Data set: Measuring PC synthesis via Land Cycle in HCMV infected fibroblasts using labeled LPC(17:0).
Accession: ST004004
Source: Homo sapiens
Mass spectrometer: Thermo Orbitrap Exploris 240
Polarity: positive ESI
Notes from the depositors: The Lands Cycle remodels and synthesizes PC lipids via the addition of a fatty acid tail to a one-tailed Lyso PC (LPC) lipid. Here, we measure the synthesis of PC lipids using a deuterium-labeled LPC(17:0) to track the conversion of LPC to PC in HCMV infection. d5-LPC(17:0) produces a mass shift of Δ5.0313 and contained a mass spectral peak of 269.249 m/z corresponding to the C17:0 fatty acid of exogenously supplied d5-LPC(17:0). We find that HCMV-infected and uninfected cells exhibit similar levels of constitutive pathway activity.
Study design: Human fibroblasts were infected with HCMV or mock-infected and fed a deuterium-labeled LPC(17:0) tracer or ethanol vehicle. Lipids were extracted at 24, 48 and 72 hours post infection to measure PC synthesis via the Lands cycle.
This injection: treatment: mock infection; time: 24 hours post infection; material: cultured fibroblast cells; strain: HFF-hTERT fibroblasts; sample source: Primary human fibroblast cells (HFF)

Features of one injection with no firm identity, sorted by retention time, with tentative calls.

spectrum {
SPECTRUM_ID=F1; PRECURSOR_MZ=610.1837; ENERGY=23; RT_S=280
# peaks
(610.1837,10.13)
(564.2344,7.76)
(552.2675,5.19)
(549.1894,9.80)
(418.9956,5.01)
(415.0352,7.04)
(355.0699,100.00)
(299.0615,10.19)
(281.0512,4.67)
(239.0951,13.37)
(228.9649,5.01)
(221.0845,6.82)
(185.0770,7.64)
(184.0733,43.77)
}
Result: Likely siloxane background ion.

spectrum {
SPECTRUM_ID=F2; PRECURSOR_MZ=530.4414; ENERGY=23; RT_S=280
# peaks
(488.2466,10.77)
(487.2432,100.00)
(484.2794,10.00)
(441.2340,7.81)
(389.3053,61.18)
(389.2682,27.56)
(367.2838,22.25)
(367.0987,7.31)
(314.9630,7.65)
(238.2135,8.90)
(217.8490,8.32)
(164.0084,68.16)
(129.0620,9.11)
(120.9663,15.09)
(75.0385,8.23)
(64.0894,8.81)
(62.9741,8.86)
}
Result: Tentative composition C30H60NO6+. This scan alone may not settle the call. Much of the strong signal is not assigned to this ion. The spectrum may be mixed.

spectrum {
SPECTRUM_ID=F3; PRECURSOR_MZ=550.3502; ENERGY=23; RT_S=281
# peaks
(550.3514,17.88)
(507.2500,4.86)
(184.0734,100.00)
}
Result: Tentative composition C27H53NO8P+. Likely class: Glycerophospholipids.
Fragment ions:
184.0734 C5H15NO4P+
550.3514 C27H53NO8P+ (precursor)

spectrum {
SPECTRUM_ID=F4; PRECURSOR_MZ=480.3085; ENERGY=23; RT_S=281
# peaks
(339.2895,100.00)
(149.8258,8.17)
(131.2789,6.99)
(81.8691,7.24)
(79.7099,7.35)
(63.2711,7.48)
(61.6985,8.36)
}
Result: The ion is C23H47NO7P+.
Fragment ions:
339.2895 C21H39O3+

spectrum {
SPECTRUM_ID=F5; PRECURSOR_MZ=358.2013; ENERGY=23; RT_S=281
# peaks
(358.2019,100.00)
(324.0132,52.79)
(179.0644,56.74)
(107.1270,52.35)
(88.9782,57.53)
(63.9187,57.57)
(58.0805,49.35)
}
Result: Tentative composition C21H28NO4+. This scan alone may not settle the call.

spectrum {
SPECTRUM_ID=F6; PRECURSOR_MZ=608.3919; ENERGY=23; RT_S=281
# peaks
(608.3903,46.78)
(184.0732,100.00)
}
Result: A weak lead: PC 22:1;O, C30H59NO9P, [M]+.
Fragment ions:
184.0732 C5H15NO4P+
608.3903 C30H59NO9P+ (precursor)

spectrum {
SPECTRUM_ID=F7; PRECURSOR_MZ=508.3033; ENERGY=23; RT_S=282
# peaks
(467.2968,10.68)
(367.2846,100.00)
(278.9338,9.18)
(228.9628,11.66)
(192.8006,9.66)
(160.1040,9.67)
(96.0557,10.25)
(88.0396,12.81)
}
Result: A weak lead: PE 19:1, C24H46NO8P, [M+H]+.
Fragment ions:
88.0396 C3H6NO2+
367.2846 C22H39O4+

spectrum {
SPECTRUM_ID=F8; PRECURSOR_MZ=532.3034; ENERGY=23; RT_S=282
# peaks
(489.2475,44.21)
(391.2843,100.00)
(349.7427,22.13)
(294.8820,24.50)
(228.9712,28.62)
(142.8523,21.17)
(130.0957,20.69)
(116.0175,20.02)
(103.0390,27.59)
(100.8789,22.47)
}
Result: Tentative composition C26H47NO8P+.
Fragment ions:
103.0390 C4H7O3+
391.2843 C24H39O4+
489.2475 C23H40NO8P+•

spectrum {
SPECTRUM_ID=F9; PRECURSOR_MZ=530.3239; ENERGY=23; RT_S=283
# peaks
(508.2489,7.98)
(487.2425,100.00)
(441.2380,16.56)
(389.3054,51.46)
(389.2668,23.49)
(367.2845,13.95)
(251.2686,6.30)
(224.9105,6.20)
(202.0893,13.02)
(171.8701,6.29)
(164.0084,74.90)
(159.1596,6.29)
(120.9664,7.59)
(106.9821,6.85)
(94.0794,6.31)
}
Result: Tentative composition C27H49NO7P+. The spectrum may be mixed.

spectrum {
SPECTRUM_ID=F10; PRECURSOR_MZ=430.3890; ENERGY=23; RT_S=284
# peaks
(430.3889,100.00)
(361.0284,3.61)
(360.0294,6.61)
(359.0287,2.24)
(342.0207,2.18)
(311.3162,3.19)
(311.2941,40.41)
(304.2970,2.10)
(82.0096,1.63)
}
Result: Tentative composition C25H52NO4+. This scan alone may not settle the call.
Fragment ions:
311.2941 C20H39O2+
430.3889 C25H52NO4+ (precursor)

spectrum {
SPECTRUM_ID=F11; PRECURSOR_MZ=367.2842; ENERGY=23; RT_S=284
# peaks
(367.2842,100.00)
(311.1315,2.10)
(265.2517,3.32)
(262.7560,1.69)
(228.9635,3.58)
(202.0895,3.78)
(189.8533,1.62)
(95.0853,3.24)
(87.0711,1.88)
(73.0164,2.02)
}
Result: Tentative composition C22H39O4+. This scan alone may not settle the call.

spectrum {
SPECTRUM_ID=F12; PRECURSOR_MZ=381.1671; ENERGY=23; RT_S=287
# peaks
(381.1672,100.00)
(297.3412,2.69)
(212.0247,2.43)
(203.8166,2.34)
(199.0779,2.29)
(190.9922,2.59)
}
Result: Tentative composition C21H26NaO5+. Another ion of the same compound would help confirm this.

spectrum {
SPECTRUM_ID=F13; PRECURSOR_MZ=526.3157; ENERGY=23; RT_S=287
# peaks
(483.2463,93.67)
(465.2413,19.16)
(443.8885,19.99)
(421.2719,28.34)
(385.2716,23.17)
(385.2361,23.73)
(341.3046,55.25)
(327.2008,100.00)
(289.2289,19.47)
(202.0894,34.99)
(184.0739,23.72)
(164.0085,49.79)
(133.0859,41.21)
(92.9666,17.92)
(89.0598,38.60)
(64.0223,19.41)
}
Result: Tentative composition C24H49NO9P+. The spectrum may be mixed.

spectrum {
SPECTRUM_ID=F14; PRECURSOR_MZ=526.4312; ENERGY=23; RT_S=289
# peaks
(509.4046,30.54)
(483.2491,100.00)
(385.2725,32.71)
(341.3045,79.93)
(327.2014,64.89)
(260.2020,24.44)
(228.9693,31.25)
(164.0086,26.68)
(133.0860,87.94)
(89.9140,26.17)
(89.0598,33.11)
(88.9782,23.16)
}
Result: Tentative composition C27H60NO8+. This scan alone may not settle the call. The spectrum may be mixed.

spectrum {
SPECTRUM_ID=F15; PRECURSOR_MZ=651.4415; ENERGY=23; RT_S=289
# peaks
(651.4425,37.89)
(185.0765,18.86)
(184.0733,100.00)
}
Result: The ion is C33H65NO9P+. Likely class: Glycerophospholipids. What was isolated is the M+1 isotope of that ion.

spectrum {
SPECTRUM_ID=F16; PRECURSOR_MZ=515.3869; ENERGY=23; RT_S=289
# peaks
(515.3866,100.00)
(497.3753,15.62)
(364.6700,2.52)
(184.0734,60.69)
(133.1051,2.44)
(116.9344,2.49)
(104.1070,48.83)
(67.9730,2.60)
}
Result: Candidate ion formulas, none certain: C28H55N2O4S+ 0.83. Top candidate: [M+H]+ of C28H54N2O4S. Under C28H55N2O4S+: assigned ions: 497.3753 C28H53N2O3S+, 133.1051 C7H17S+, 104.1070 C5H14NO+.

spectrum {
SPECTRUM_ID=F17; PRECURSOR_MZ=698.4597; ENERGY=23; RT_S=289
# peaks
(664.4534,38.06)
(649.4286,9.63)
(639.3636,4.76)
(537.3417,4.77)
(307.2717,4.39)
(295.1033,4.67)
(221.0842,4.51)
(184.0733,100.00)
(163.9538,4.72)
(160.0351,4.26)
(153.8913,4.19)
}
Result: Tentative composition C34H69NO11P+. Another ion of the same compound would help confirm this.
Fragment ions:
184.0733 C5H15NO4P+

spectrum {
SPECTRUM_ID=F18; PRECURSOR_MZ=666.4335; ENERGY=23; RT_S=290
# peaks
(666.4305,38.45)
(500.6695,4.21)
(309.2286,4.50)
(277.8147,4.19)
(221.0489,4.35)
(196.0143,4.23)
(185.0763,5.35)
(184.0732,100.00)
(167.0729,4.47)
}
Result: A weak lead: PC 25:1;O2, C33H64NO10P, [M+H]+.
Fragment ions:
184.0732 C5H15NO4P+
666.4305 C33H65NO10P+ (precursor)

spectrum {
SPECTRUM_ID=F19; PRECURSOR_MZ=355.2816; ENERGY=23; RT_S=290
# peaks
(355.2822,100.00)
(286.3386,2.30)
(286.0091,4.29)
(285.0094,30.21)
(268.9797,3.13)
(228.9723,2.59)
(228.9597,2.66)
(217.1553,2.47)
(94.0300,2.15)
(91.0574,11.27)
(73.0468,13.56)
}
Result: Likely siloxane background ion.
